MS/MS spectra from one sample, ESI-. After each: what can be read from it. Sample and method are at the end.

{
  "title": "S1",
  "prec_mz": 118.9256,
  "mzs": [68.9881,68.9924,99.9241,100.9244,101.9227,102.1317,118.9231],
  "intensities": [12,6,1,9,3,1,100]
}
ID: Likely inorganic or metal-containing ion. A better scan would help confirm this. Estimated probability 0.78. The spectrum may be mixed. Retention time: 21.7 min. Energy setting: 21.5.

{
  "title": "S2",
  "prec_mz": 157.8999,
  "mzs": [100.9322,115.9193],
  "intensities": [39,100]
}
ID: Likely inorganic or metal-containing ion. Estimated probability 0.80. Retention time: 21.7 min. Energy setting: 21.5.

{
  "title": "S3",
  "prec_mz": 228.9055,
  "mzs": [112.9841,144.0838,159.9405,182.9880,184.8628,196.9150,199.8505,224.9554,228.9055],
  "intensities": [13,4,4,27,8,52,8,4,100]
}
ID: Likely inorganic or metal-containing ion. Estimated probability 0.80. Retention time: 21.7 min. Energy setting: 21.5.

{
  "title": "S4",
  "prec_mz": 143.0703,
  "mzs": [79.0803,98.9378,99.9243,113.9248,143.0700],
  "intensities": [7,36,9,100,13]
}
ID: Likely inorganic or metal-containing ion. Estimated probability 0.80. The spectrum may be mixed. Retention time: 21.7 min. Energy setting: 21.5.

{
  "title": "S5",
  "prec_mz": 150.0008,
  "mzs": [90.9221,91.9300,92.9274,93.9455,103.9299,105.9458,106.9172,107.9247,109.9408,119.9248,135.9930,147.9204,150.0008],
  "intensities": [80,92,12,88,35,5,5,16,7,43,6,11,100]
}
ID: Likely inorganic or metal-containing ion. Estimated probability 0.80. The spectrum may be mixed. Retention time: 21.5 min. Energy setting: 21.5.

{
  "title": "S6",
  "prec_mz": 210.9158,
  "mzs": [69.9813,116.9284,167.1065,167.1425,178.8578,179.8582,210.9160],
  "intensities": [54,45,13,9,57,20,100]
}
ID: Likely inorganic or metal-containing ion. Estimated probability 0.80. Retention time: 21.7 min. Energy setting: 21.5.

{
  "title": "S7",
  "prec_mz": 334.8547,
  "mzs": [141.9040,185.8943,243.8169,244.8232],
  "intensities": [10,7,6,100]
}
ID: Likely inorganic or metal-containing ion. Estimated probability 0.80. Retention time: 21.7 min. Energy setting: 21.5.

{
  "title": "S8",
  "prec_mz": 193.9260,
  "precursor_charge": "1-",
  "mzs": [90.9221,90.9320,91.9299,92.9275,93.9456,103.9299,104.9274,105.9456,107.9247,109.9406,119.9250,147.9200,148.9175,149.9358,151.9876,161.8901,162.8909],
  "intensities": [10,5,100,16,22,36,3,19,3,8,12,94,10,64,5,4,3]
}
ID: Likely inorganic or metal-containing ion. Estimated probability 0.80. Retention time: 21.6 min. Energy setting: 21.5.

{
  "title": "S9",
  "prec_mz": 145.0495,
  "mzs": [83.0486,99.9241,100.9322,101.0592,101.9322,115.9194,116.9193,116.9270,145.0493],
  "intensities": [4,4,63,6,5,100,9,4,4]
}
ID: Likely inorganic or metal-containing ion. Estimated probability 0.80. The spectrum may be mixed. Retention time: 21.7 min. Energy setting: 21.5.

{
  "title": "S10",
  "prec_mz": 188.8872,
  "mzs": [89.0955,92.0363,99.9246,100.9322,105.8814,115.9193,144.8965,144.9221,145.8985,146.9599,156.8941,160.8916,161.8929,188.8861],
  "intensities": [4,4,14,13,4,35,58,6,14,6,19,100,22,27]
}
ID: Likely inorganic or metal-containing ion. Estimated probability 0.80. Retention time: 21.7 min. Energy setting: 21.5.

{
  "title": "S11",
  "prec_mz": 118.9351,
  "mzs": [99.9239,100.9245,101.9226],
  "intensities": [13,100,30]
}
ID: Likely inorganic or metal-containing ion. A better scan would help confirm this. Estimated probability 0.78. The spectrum may be mixed. Retention time: 21.7 min. Energy setting: 21.5.

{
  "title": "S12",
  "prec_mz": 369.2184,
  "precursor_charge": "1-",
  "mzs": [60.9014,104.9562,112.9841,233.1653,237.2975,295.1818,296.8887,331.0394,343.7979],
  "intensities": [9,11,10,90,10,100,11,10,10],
  "ann": ["","","","C14H21N2O-","","C19H23N2O- loss of C3H6O2","","",""]
}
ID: The ion is C22H29N2O3-. A better scan would help confirm this. Estimated probability 0.92. Retention time: 21.7 min. Energy setting: 21.5.

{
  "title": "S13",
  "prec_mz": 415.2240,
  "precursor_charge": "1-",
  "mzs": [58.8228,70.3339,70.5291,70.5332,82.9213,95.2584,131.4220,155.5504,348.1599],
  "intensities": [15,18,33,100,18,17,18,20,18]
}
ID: Tentative composition C23H31N2O5-. Another ion of the same compound would help confirm this. Some main peaks are unassigned, so the spectrum may be mixed. Retention time: 21.6 min. Energy setting: 21.5.

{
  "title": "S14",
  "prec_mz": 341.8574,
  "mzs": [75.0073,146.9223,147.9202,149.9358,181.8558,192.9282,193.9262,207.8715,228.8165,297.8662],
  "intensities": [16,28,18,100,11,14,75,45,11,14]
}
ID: Likely inorganic or metal-containing ion. Estimated probability 0.80. Retention time: 21.7 min. Energy setting: 21.5.

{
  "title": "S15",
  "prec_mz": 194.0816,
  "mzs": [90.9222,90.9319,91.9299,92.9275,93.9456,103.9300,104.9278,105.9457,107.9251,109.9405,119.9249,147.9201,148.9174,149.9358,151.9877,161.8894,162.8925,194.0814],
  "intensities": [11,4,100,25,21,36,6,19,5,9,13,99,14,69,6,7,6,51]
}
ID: Likely inorganic or metal-containing ion. Estimated probability 0.80. The spectrum may be mixed. Retention time: 21.7 min. Energy setting: 21.5.

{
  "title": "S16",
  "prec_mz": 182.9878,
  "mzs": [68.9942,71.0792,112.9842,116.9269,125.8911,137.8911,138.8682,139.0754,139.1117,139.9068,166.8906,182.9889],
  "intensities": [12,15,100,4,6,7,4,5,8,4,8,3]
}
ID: Likely inorganic or metal-containing ion. A better scan would help confirm this. Estimated probability 0.78. Retention time: 21.7 min. Energy setting: 21.5.

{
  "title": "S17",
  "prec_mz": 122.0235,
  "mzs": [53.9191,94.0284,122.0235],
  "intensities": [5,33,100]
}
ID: Likely inorganic or metal-containing ion. A better scan would help confirm this. Estimated probability 0.77. Retention time: 21.7 min. Energy setting: 21.5.

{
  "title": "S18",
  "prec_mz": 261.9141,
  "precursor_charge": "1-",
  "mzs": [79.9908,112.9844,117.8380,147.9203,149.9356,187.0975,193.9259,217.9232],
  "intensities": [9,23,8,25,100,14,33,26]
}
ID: Likely inorganic or metal-containing ion. Estimated probability 0.80. Retention time: 21.7 min. Energy setting: 21.5.

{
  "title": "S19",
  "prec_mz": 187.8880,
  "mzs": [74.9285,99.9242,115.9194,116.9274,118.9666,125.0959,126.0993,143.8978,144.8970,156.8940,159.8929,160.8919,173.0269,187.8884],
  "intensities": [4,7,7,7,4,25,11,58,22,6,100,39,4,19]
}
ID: Likely inorganic or metal-containing ion. Estimated probability 0.80. Retention time: 21.7 min. Energy setting: 21.5.

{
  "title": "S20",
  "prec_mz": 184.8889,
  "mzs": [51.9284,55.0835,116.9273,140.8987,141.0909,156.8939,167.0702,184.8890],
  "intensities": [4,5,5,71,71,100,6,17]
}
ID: Likely inorganic or metal-containing ion. A better scan would help confirm this. Estimated probability 0.78. The spectrum may be mixed. Retention time: 21.7 min. Energy setting: 21.5.

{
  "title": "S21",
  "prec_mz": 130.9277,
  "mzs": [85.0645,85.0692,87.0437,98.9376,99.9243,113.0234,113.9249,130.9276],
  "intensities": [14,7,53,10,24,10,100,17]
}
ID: Likely inorganic or metal-containing ion. Estimated probability 0.80. The spectrum may be mixed. Retention time: 21.7 min. Energy setting: 21.5.

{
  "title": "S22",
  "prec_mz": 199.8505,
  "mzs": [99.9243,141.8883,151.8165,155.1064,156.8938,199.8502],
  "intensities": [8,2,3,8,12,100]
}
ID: Likely inorganic or metal-containing ion. Estimated probability 0.65. Retention time: 21.7 min. Energy setting: 21.5.

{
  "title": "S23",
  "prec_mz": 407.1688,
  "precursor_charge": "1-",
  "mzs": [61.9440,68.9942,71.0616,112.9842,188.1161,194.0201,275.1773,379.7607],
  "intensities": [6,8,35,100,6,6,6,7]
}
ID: The ion is C19H26F3O6-. Another ion of the same compound would help confirm this. Retention time: 21.7 min. Energy setting: 21.5.

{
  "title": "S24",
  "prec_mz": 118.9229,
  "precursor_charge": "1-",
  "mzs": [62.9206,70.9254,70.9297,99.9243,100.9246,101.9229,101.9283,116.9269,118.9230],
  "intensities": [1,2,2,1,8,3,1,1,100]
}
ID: Likely inorganic or metal-containing ion. Estimated probability 0.80. Retention time: 21.7 min. Energy setting: 21.5.

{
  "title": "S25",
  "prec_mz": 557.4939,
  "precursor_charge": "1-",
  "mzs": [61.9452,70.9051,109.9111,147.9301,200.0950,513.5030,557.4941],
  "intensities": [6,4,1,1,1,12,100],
  "ann": ["","","","","","C36H65O- loss of CO2","C37H65O3- (precursor)"]
}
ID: Tentative composition C37H65O3-. Estimated probability 0.68. Retention time: 21.6 min. Energy setting: 21.5.

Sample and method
Organism: Solanum lycopersicum
Instrument: Thermo Q Exactive Plus Orbitrap
Study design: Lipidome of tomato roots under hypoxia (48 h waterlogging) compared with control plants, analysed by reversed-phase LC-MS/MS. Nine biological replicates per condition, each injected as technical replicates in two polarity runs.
This injection: treatment: hypoxia (48 h waterlogging); extract: isopropanol/chloroform/methanol lipid extraction; material: roots; strain: Moneymaker; method: C30 reversed phase, negative mode
Dataset: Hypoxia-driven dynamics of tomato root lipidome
